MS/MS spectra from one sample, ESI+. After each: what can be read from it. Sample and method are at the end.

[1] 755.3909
115.085 ... 88 C5H11N2O+
183.153 ... 98
198.124 ... 102
212.101 ... 763 C9H14N3O3+
213.105 ... 89
226.117 ... 364 C10H16N3O3+
227.117 ... 100 C14H15N2O+
229.152 ... 999
288.155 ... 87
316.145 ... 102
355.161 ... 292
413.204 ... 83
440.249 ... 982
441.251 ... 193
455.213 ... 80 C25H31N2O6+
472.238 ... 466
473.246 ... 80
527.250 ... 90
ID: Ion C33H55N8O12+, likely [M+H]+ of C33H54N8O12; structure open. Retention 3.6 min.

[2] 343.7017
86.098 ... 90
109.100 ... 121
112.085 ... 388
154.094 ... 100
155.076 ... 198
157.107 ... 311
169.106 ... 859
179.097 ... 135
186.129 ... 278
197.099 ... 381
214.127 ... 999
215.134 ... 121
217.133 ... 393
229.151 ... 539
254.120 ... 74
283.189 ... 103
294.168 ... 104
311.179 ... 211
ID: Small ions: 109.100 C8H13+. Retention 3.7 min.

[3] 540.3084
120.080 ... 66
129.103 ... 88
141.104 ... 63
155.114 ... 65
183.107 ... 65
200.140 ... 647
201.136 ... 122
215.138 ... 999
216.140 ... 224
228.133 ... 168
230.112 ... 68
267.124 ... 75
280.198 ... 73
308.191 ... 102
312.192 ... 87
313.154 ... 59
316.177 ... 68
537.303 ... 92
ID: Small ions: 120.080 C8H10N+. Retention 3.7 min.

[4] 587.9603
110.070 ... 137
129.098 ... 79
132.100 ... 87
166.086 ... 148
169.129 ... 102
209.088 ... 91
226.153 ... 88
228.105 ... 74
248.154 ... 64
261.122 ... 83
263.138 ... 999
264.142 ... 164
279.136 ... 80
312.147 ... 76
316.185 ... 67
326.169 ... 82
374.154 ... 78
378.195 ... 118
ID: Small ions: 166.086 C9H12NO2+, 110.070 C5H8N3+. Retention 3.8 min.

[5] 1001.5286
230.083 ... 82
272.162 ... 100 C17H22NO2+
292.124 ... 102
293.123 ... 83
326.168 ... 95
385.242 ... 91
415.212 ... 352
421.160 ... 167
581.356 ... 470
582.361 ... 223
583.364 ... 164
617.288 ... 352
730.366 ... 407
731.374 ... 225
787.331 ... 93
787.393 ... 312
788.397 ... 271
1001.520 ... 999 C47H73N10O14+ (precursor)
ID: Tentatively CC(C)CC(NC(=O)C(NC(=O)C1CCCN1C(=O)C(CCC(=O)O)NC(=O)C(CCC(N)=O)NC(=O)C(N)Cc1ccc(O)cc1)C(C)C)C(=O)NCC(=O)N1CCCC1C(=O)NC(C(=O)O)C(C)C or a related isomer (C47H72N10O14, [M+H]+). This scan alone may not settle the call. Retention 3.8 min.
Candidates for C47H72N10O14 [M+H]+, with the chance of each: CC(C)CC(NC(=O)C(NC(=O)C1CCCN1C(=O)C(CCC(=O)O)NC(=O)C(CCC(N)=O)NC(=O)C(N)Cc1ccc(O)cc1)C(C)C)C(=O)NCC(=O)N1CCCC1C(=O)NC(C(=O)O)C(C)C: 0.31; something else: 0.69

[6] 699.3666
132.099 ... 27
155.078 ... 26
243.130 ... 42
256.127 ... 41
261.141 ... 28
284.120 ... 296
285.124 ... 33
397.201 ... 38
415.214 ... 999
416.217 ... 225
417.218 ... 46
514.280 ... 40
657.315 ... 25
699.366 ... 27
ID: Unassigned. Retention 3.8 min.

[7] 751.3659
166.083 ... 282
169.133 ... 142
197.130 ... 247
209.088 ... 307
233.127 ... 326 C13H17N2O2+
245.125 ... 149
261.120 ... 415
263.136 ... 847
264.139 ... 214
284.124 ... 160
326.167 ... 785
360.187 ... 253
374.174 ... 225
392.187 ... 160
461.238 ... 261
489.235 ... 999 C29H33N2O5+
588.296 ... 199
751.365 ... 905 C38H51N6O10+ (precursor)
ID: Likely CC(C)C(NC(=O)C1CCCN1C(=O)C(N)Cc1ccc(O)cc1)C(=O)NC(CCC(=O)O)C(=O)N1CCCC1C(=O)NC(Cc1ccccc1)C(=O)O or a close isomer (C38H50N6O10, [M+H]+). Class: Carboxylic acids and derivatives. Retention 3.8 min.
Candidates for C38H50N6O10 [M+H]+, with the chance of each: CC(C)C(NC(=O)C1CCCN1C(=O)C(N)Cc1ccc(O)cc1)C(=O)NC(CCC(=O)O)C(=O)N1CCCC1C(=O)NC(Cc1ccccc1)C(=O)O: 0.75; something else: 0.25

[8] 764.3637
120.049 ... 145
148.041 ... 97 C5H10NO2S+
149.047 ... 101
183.151 ... 331
205.094 ... 179
211.144 ... 445
229.153 ... 134 C11H21N2O3+
244.130 ... 234
318.180 ... 227
332.128 ... 154
350.141 ... 319
358.177 ... 139
415.232 ... 999
416.238 ... 299
440.245 ... 91
560.264 ... 120
562.271 ... 185
764.372 ... 300
ID: Ion formula probably C35H54N7O10S+. Retention 3.9 min.
Candidates for C35H53N7O10S [M+H]+, with the chance of each: CC(C)CC(NC(=O)C1CCCN1C(=O)C(CCS(C)=O)NC(=O)C(NC(=O)C(N)C(C)O)C(C)O)C(=O)NC(Cc1c[nH]c2ccccc12)C(=O)O (in silico): 0.11; CCC(C)C(NC(=O)C1CCCN1C(=O)C(CCS(C)=O)NC(=O)C(NC(=O)C(N)C(C)O)C(C)O)C(=O)NC(Cc1c[nH]c2ccccc12)C(=O)O (in silico): 0.04; something else: 0.85

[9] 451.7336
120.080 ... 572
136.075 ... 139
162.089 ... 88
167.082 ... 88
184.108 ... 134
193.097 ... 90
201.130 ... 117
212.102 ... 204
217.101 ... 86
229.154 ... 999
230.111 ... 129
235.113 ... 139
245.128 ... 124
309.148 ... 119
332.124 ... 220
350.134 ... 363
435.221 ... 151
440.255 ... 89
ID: Small ions: 136.075 C8H10NO+, 120.080 C8H10N+. Often a marker: 120.080 (phenylalanine immonium); isomers are possible. Retention 3.9 min.

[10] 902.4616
212.100 ... 213
213.104 ... 51
217.119 ... 29
229.154 ... 330 C11H21N2O3+
230.153 ... 28
350.136 ... 105
351.138 ... 43
435.222 ... 68
440.248 ... 999
441.253 ... 197
463.219 ... 123
464.221 ... 41
527.279 ... 46
560.272 ... 36
674.302 ... 90
675.312 ... 51
885.451 ... 30
902.456 ... 320 C42H64N9O13+ (precursor)
ID: Tentatively CCC(C)C(NC(=O)C1CCCN1C(=O)C(CC(N)=O)NC(=O)C1CCCN1C(=O)C(NC(=O)C(CC(=O)O)NC(=O)C(CO)NC(=O)C(N)Cc1ccccc1)C(C)CC)C(=O)O or a related isomer (C42H63N9O13, [M+H]+). Class: Peptidomimetics. Retention 3.9 min.
Candidates for C42H63N9O13 [M+H]+, with the chance of each: CCC(C)C(NC(=O)C1CCCN1C(=O)C(CC(N)=O)NC(=O)C1CCCN1C(=O)C(NC(=O)C(CC(=O)O)NC(=O)C(CO)NC(=O)C(N)Cc1ccccc1)C(C)CC)C(=O)O: 0.28; something else: 0.72

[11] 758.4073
143.114 ... 39
199.106 ... 40 C9H15N2O3+
215.134 ... 34
217.132 ... 144 C13H17N2O+
227.102 ... 231
245.129 ... 75 C19H17+
246.128 ... 53 C7H16N7O3+
263.135 ... 42
268.163 ... 130 C13H22N3O3+
344.179 ... 999
345.180 ... 177
346.184 ... 40
387.237 ... 49
415.229 ... 88
588.301 ... 311
589.304 ... 106
659.327 ... 43
758.401 ... 47 C37H56N7O10+ (precursor)
ID: Ion C37H56N7O10+, likely [M+H]+ of C37H55N7O10; structure open. Class: Carboxylic acids and derivatives. Retention 3.9 min.
Candidates for C37H55N7O10 [M+H]+, with the chance of each: CC(NC(=O)C(N)C(C)C)C(=O)N1CCCC1C(=O)NC(Cc1ccccc1)C(=O)N1CCCC1C(=O)NC(CCC(=O)O)C(=O)NC(C(=O)O)C(C)C (in silico): 0.22; something else: 0.78

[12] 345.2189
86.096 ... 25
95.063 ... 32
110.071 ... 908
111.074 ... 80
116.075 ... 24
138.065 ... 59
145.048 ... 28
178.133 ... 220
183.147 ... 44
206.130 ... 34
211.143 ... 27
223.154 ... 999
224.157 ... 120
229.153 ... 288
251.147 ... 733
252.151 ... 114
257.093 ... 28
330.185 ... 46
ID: Reads as magnesium adduct ion (MgC13H34N2O5Na+). Retention 3.9 min.

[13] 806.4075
217.132 ... 160 C13H17N2O+
219.145 ... 64
245.112 ... 999
246.121 ... 114
247.118 ... 50
247.145 ... 112
316.165 ... 66
318.179 ... 60 C17H24N3O3+
392.183 ... 61
415.236 ... 70
489.232 ... 590
490.237 ... 126
534.307 ... 51
560.273 ... 303 C32H38N3O6+
561.267 ... 54
562.302 ... 89
563.297 ... 82
806.408 ... 96 C41H56N7O10+ (precursor)
ID: Tentatively CC(NC(=O)C(NC(=O)C(N)Cc1ccccc1)C(C)C)C(=O)N1CCCC1C(=O)NC(Cc1ccccc1)C(=O)N1CCCC1C(=O)NC(CCC(=O)O)C(=O)O or a related isomer (C41H55N7O10, [M+H]+). Class: Carboxylic acids and derivatives. Retention 3.9 min.
Candidates for C41H55N7O10 [M+H]+, with the chance of each: CC(NC(=O)C(NC(=O)C(N)Cc1ccccc1)C(C)C)C(=O)N1CCCC1C(=O)NC(Cc1ccccc1)C(=O)N1CCCC1C(=O)NC(CCC(=O)O)C(=O)O: 0.59; something else: 0.41

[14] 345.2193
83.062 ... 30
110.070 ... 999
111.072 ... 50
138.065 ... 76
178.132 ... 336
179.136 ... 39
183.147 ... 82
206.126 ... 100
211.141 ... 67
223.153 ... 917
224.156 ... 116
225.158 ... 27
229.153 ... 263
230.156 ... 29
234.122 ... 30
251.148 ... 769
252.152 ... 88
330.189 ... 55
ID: Reads as magnesium adduct ion (MgC13H34N2O5Na+). Retention 4.0 min.

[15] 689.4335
110.070 ... 119 C5H8N3+
138.061 ... 35
183.146 ... 93
211.140 ... 55
213.124 ... 29
223.154 ... 331 C11H19N4O+
224.161 ... 49
229.153 ... 999 C11H21N2O3+
230.155 ... 112
251.148 ... 517
252.154 ... 64
342.234 ... 41
439.288 ... 162
440.297 ... 41
461.282 ... 127
462.287 ... 34
552.367 ... 41
689.432 ... 144 C34H57N8O7+ (precursor)
ID: Tentatively CC(C)CC(NC(=O)C1CCCN1C(=O)C(CC(C)C)NC(=O)C1CCCN1C(=O)C(CC(C)C)NC(=O)C(N)Cc1cnc[nH]1)C(=O)O or a related isomer (C34H56N8O7, [M+H]+). Retention 4.0 min.
Candidates for C34H56N8O7 [M+H]+, with the chance of each: CC(C)CC(NC(=O)C1CCCN1C(=O)C(CC(C)C)NC(=O)C1CCCN1C(=O)C(CC(C)C)NC(=O)C(N)Cc1cnc[nH]1)C(=O)O: 0.31; CC(C)CC(N)C(=O)NC(Cc1cnc[nH]1)C(=O)NC(CC(C)C)C(=O)N1CCCC1C(=O)NC(CC(C)C)C(=O)N1CCCC1C(=O)O: 0.04; something else: 0.65

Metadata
Sample origin: Mus musculus
Instrument: maXis
Preparation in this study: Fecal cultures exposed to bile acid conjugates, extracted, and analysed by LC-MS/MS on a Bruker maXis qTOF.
Treatment: Leu-conjugated bile acid
Method: LC-MS maXis
Dose: 5 uM
Material: fecal culture
Study: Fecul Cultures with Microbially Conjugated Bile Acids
